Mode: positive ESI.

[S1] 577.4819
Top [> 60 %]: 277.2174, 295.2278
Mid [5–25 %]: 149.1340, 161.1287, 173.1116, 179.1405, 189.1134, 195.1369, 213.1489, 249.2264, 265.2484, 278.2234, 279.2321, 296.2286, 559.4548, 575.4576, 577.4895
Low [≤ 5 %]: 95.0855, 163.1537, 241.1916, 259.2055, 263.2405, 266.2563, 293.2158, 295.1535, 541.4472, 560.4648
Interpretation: Likely formula C36H64O5 ([M+H]+, ion C36H65O5+). Observed at 8.4 min.
Peaks: 577.4895 = precursor | 295.2278 = C18H31O3+ | 295.1535 = C16H23O5+ | 279.2321 = C18H31O2+ | 277.2174 = C18H29O2+ | 259.2055 = C18H27O+ | 213.1489 = C12H21O3+ | 195.1369 = C12H19O2+ | 189.1134 = C9H17O4+ | 149.1340 = C11H17+ | 95.0855 = C7H11+

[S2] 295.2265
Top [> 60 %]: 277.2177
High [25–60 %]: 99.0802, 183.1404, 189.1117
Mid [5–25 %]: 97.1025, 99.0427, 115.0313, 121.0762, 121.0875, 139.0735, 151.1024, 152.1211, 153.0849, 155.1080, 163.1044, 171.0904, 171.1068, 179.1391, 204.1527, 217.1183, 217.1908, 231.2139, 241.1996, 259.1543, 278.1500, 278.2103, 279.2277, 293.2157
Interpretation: Ion formula C18H31O3+; adduct and structure open. Some main peaks are unassigned, so the spectrum may be mixed. Observed at 8.4 min.

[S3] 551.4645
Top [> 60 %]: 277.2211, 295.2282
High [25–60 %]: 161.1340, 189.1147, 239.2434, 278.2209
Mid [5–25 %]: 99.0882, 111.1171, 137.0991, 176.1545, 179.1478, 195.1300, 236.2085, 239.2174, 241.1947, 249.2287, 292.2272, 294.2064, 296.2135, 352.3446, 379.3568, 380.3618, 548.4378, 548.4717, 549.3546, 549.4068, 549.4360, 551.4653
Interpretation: Ion formula probably C34H63O5+. Some main peaks are unassigned, so the spectrum may be mixed. Observed at 8.4 min.

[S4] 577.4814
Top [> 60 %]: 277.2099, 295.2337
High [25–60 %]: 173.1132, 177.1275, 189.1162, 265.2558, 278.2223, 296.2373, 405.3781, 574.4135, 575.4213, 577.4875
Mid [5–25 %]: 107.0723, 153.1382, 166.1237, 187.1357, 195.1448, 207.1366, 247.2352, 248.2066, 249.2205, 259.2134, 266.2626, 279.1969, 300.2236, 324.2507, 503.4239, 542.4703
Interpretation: Ion formula probably C36H65O5+. This scan alone may not settle the call. Some main peaks are unassigned, so the spectrum may be mixed. Observed at 8.5 min.

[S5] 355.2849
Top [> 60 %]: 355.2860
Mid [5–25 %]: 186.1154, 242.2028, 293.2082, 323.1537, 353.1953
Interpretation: Ion formula probably C21H39O4+. This scan alone may not settle the call. Observed at 9.0 min.

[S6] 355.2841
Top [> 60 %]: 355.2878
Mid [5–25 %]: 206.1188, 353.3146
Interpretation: Ion formula probably C21H39O4+. This scan alone may not settle the call. Observed at 9.0 min.

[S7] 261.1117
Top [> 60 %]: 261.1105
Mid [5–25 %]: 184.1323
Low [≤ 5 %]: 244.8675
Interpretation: Ion formula C13H18NaO4+; adduct and structure open. Another ion of the same compound would help confirm this. Observed at 9.2 min.

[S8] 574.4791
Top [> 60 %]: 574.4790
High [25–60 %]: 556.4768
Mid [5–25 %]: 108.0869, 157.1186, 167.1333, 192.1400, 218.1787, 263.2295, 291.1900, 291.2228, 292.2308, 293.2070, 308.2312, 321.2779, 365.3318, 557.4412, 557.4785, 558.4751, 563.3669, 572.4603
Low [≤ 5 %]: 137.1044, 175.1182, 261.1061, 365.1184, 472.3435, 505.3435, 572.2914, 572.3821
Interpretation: Ion formula probably C36H64NO4+. Observed at 9.2 min.

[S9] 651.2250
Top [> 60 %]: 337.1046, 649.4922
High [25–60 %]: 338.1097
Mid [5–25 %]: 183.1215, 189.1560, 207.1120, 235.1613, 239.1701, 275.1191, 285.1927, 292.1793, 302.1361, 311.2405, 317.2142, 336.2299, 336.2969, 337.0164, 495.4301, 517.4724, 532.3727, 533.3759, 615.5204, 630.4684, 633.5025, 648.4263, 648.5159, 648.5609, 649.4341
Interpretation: Ion formula probably C36H36NaO10+. This scan alone may not settle the call. Observed at 9.3 min.
Peaks: 317.2142 = C20H29O3+

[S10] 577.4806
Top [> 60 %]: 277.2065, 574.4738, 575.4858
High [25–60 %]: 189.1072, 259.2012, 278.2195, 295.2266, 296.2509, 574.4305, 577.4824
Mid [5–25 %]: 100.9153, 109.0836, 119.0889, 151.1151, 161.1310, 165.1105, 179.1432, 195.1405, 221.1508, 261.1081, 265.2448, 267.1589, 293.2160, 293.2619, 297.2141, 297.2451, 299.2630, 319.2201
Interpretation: Ion formula probably C36H65O5+. This scan alone may not settle the call. Some main peaks are unassigned, so the spectrum may be mixed. Observed at 9.4 min.

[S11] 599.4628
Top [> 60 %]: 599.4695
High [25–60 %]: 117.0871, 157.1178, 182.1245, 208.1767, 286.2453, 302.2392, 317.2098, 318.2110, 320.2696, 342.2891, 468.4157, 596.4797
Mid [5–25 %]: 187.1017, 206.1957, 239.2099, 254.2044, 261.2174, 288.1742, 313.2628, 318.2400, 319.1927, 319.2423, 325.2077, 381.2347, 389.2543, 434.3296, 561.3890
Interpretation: Ion formula probably C38H63O5+. This scan alone may not settle the call. Some main peaks are unassigned, so the spectrum may be mixed. Observed at 9.4 min.

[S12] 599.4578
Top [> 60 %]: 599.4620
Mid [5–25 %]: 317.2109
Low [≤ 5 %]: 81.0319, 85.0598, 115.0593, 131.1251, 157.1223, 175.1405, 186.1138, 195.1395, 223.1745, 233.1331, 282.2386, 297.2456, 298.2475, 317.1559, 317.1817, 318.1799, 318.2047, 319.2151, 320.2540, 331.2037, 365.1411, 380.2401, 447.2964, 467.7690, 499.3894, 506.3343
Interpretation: Ion formula probably C36H64NaO5+. Another ion of the same compound would help confirm this. Observed at 9.4 min.

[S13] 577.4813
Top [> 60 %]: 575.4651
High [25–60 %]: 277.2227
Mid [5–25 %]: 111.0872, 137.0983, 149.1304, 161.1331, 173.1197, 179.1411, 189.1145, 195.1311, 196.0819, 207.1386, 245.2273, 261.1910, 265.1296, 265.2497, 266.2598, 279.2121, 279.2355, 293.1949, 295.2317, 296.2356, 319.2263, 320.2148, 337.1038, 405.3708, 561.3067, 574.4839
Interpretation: Ion formula probably C36H65O5+. This scan alone may not settle the call. Observed at 9.5 min.

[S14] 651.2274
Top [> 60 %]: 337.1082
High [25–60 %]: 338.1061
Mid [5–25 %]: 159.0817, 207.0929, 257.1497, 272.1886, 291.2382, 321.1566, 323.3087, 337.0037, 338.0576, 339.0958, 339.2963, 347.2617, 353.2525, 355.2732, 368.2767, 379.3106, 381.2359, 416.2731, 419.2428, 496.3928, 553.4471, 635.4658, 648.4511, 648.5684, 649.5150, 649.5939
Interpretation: Unknown. Observed at 9.5 min.

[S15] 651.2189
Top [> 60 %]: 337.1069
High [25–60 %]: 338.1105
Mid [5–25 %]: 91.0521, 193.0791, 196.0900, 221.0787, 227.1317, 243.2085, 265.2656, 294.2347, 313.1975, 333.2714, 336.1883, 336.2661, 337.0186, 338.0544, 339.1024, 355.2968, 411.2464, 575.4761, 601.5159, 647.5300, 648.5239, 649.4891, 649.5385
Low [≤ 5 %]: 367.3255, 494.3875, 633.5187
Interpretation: Ion formula probably C36H36NaO10+. Observed at 9.5 min.

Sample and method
Source: Homo sapiens
MS platform: maXis
Treatment: decomposition of donor body outdoors
Method: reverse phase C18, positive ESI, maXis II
Extract: 80% methanol
Clinical group: deceased
Material: skin swab
Title: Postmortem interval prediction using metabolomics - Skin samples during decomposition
